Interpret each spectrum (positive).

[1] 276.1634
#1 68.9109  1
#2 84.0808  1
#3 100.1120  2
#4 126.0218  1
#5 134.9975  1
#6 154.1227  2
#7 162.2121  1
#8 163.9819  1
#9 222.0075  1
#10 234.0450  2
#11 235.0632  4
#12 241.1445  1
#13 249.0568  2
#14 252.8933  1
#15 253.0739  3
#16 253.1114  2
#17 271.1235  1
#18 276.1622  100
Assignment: Composition C13H26NO3S+; not identified further. A better scan would help confirm this. Collision energy 10.

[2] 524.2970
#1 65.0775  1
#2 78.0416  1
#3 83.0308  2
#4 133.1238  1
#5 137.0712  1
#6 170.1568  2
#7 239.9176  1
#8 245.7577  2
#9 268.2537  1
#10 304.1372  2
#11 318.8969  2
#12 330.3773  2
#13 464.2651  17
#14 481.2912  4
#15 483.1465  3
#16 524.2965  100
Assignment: Likely formula C26H41N3O8 ([M+H]+, ion C26H42N3O8+). A better scan would help confirm this. Estimated probability 0.78. Collision energy 10.
Annotated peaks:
- m/z 137.0712 C7H9N2O+
- m/z 464.2651 C25H38NO7+
- m/z 481.2912 C25H41N2O7+
- m/z 524.2965 C26H42N3O8+ (precursor)

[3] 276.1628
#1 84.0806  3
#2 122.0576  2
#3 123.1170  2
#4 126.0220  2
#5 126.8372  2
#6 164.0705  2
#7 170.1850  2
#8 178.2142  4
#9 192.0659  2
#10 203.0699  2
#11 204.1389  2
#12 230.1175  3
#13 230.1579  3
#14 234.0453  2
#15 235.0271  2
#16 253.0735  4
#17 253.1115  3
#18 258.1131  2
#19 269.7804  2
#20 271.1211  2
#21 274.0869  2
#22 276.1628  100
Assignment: Composition C13H26NO3S+; not identified further. A better scan would help confirm this. Collision energy 15.

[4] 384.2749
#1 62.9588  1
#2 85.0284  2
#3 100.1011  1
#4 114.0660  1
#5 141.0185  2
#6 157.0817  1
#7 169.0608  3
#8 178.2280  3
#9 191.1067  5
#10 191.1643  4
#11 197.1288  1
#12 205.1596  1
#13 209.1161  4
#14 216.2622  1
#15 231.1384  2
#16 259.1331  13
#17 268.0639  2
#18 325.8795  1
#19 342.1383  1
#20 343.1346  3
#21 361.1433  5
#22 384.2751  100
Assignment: Low-mass fragments fit 169.0608 C7H9N2O3+, 141.0185 C6H5O4+, 114.0660 C4H8N3O+, 85.0284 C4H5O2+. Formula: undetermined. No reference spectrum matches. Collision energy 15.

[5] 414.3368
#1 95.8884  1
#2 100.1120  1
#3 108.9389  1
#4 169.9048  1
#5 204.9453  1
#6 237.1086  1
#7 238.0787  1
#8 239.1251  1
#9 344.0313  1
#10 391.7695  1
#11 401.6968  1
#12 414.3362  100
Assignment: Tentative composition C27H44NO2+. Collision energy 15.

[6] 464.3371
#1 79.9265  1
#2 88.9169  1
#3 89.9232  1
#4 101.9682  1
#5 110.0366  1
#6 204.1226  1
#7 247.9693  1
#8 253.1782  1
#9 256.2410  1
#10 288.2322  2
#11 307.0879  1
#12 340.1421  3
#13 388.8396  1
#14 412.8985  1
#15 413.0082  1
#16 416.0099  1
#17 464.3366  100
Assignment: Tentative composition C27H46NO5+. A better scan would help confirm this. Collision energy 15.

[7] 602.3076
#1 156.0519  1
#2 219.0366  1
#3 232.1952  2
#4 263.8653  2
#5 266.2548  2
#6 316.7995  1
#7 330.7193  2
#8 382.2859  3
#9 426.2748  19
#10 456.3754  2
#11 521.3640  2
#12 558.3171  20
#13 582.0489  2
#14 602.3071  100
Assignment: Losses from the precursor: CO2 to 558.3171, C6H8O6 to 426.2748. Formula: undetermined. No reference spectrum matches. Collision energy 15.

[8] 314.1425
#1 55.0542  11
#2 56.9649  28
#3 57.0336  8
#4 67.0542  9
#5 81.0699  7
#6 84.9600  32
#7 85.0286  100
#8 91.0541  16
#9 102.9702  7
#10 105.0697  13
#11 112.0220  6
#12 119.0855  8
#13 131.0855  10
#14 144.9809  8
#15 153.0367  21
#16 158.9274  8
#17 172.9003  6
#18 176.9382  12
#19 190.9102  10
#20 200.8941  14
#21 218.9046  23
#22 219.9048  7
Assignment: Tentative composition C15H24NO4S+. Estimated probability 0.80. Collision energy 60.
Annotated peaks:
- m/z 55.0542 C4H7+
- m/z 57.0336 C3H5O+
- m/z 67.0542 C5H7+
- m/z 81.0699 C6H9+
- m/z 85.0286 C4H5O2+
- m/z 91.0541 C7H7+
- m/z 105.0697 C8H9+
- m/z 112.0220 C5H6NS+
- m/z 119.0855 C9H11+
- m/z 131.0855 C10H11+
- m/z 153.0367 C8H9OS+

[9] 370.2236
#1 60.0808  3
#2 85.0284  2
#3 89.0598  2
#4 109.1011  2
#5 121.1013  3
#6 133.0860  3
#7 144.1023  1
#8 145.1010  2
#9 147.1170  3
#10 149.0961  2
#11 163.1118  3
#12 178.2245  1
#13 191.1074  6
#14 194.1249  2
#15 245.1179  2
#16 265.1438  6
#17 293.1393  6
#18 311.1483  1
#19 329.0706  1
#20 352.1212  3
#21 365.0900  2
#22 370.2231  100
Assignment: Low-mass fragments fit 163.1118 C11H15O+, 149.0961 C10H13O+, 147.1170 C11H15+, 145.1010 C11H13+, 144.1023 C7H14NO2+, 133.0860 C6H13O3+, 121.1013 C9H13+, 109.1011 C8H13+, 89.0598 C4H9O2+, 85.0284 C4H5O2+, 60.0808 C3H10N+. Possible markers: 133.0860 (polyethylene glycol unit), 89.0598 (polyethylene glycol unit), 85.0284 (the acylcarnitine marker). Formula candidates: C19H32NO6+ (score 0.38, explains 72%). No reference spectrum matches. Collision energy 20.

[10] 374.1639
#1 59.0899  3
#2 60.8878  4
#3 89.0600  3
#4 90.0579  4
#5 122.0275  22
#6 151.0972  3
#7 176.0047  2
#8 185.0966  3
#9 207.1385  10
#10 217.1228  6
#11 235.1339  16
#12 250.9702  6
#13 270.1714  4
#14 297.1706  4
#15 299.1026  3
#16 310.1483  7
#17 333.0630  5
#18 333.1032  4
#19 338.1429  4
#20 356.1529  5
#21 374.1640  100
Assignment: Tentative composition C17H28NO6S+. Estimated probability 0.68. Collision energy 20.
Annotated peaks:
- m/z 89.0600 C4H9O2+
- m/z 122.0275 C3H8NO2S+
- m/z 151.0972 C6H15O4+
- m/z 185.0966 C13H13O+
- m/z 207.1385 C13H19O2+
- m/z 217.1228 C14H17O2+
- m/z 235.1339 C14H19O3+
- m/z 270.1714 C14H24NO4+
- m/z 297.1706 C16H25O5+
- m/z 310.1483 C16H24NO3S+
- m/z 338.1429 C17H24NO4S+
- m/z 356.1529 C17H26NO5S+
- m/z 374.1640 C17H28NO6S+ (precursor)

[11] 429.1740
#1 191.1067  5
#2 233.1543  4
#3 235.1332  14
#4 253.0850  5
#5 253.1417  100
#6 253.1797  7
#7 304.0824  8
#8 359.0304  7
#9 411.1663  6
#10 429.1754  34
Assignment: Likely formula C18H30O10 ([M+Na]+, ion C18H30NaO10+). Estimated probability 0.89. Collision energy 20.
Annotated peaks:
- m/z 191.1067 C12H15O2+
- m/z 233.1543 C15H21O2+
- m/z 235.1332 C14H19O3+
- m/z 253.1417 C12H22NaO4+
- m/z 253.1797 C15H25O3+
- m/z 429.1754 C18H30NaO10+ (precursor)

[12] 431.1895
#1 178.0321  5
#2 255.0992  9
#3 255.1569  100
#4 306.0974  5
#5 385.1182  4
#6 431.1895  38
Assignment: Tentative composition C18H32NaO10+. Estimated probability 0.81. Collision energy 20.
Annotated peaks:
- m/z 255.1569 C12H24NaO4+
- m/z 431.1895 C18H32NaO10+ (precursor)

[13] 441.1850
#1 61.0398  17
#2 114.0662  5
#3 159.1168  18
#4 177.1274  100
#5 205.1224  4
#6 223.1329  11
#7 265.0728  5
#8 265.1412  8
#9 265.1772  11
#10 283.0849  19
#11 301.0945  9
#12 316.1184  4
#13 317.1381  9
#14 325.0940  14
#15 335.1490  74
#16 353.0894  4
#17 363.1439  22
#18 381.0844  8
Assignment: Low-mass fragments fit 159.1168 C12H15+, 114.0662 C4H8N3O+. Formula: undetermined. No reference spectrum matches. Collision energy 20.

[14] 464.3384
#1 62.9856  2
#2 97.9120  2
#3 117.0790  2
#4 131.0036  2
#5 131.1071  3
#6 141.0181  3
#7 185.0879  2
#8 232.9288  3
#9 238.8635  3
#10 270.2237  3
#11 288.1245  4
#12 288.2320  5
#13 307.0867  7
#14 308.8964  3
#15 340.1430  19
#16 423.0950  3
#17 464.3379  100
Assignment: Tentative composition C27H46NO5+. A better scan would help confirm this. Collision energy 20.

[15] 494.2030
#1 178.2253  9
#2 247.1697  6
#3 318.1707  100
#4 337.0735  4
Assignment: Composition C24H32NO10+; not identified further. A better scan would help confirm this. Estimated probability 0.91. Collision energy 20.
Annotated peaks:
- m/z 247.1697 C16H23O2+
- m/z 318.1707 C18H24NO4+

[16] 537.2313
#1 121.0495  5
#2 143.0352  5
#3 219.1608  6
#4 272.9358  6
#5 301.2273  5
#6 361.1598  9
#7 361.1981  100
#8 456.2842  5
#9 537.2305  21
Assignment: Tentative composition C25H38NaO11+. Estimated probability 0.65. Collision energy 20.
Annotated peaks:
- m/z 121.0495 C4H9O4+
- m/z 361.1981 C19H30NaO5+
- m/z 537.2305 C25H38NaO11+ (precursor)

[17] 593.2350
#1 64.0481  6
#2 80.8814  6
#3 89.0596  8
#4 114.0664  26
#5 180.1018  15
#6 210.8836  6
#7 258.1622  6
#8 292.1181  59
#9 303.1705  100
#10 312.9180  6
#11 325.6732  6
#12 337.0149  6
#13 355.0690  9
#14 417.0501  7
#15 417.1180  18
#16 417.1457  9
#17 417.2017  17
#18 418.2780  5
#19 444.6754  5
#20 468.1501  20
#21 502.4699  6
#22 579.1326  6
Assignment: Losses from the precursor: C6H8O6 to 417.2017. Low-mass fragments fit 114.0664 C4H8N3O+, 89.0596 C4H9O2+. Formula: undetermined. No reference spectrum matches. Collision energy 20.

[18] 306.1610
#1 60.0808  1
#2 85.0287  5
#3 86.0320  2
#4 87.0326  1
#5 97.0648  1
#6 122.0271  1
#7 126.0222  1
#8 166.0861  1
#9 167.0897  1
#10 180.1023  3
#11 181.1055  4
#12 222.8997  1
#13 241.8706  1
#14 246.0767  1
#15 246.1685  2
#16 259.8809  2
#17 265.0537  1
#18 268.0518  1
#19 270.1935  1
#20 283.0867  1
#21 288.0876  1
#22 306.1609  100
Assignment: Low-mass fragments fit 97.0648 C6H9O+, 85.0287 C4H5O2+, 60.0808 C3H10N+. Possible markers: 85.0287 (the acylcarnitine marker). Formula: undetermined. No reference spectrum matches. Collision energy 25.

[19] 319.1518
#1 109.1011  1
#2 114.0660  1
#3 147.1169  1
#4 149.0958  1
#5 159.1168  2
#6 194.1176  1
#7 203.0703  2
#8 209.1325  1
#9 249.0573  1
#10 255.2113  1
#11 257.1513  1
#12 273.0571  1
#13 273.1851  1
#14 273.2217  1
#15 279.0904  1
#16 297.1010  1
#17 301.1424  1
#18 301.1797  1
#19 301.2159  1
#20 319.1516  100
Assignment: Losses from the precursor: H2O to 301.1424. Low-mass fragments fit 159.1168 C12H15+, 147.1169 C11H15+, 114.0660 C4H8N3O+, 109.1011 C8H13+. Formula: undetermined. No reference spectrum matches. Collision energy 25.

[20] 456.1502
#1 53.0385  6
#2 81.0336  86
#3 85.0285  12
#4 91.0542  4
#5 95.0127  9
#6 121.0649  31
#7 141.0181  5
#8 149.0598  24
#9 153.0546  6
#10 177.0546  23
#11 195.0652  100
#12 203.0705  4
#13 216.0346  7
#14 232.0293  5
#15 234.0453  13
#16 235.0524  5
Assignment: Tentative composition C20H26NO11+. Estimated probability 0.53. Collision energy 60.
Annotated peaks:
- m/z 53.0385 C4H5+
- m/z 81.0336 C5H5O+
- m/z 85.0285 C4H5O2+
- m/z 91.0542 C7H7+
- m/z 95.0127 C5H3O2+
- m/z 121.0649 C8H9O+
- m/z 141.0181 C6H5O4+
- m/z 149.0598 C9H9O2+
- m/z 153.0546 C8H9O3+
- m/z 177.0546 C10H9O3+
- m/z 195.0652 C10H11O4+
- m/z 203.0705 C12H11O3+
- m/z 216.0346 C4H10NO9+
- m/z 234.0453 C4H12NO10+

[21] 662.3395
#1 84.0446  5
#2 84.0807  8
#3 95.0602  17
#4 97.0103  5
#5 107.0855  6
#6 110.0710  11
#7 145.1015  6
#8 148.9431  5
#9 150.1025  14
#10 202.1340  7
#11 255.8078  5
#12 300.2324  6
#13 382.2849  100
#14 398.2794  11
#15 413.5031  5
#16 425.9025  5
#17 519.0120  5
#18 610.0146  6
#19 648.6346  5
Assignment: Low-mass fragments fit 150.1025 C8H12N3+, 145.1015 C11H13+, 110.0710 C5H8N3+, 107.0855 C8H11+, 95.0602 C5H7N2+, 84.0807 C5H10N+. Formula: undetermined. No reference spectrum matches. Collision energy 60.

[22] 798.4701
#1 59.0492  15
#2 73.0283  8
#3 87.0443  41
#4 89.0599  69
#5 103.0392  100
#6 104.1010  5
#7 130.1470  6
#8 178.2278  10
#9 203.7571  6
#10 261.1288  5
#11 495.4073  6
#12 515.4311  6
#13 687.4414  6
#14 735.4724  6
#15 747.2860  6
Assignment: Low-mass fragments fit 103.0392 C4H7O3+, 89.0599 C4H9O2+, 87.0443 C4H7O2+, 73.0283 C3H5O2+, 59.0492 C3H7O+. Possible markers: 89.0599 (polyethylene glycol unit). Formula: undetermined. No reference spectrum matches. Collision energy 60.

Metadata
Source given for the study: Homo sapiens
Project: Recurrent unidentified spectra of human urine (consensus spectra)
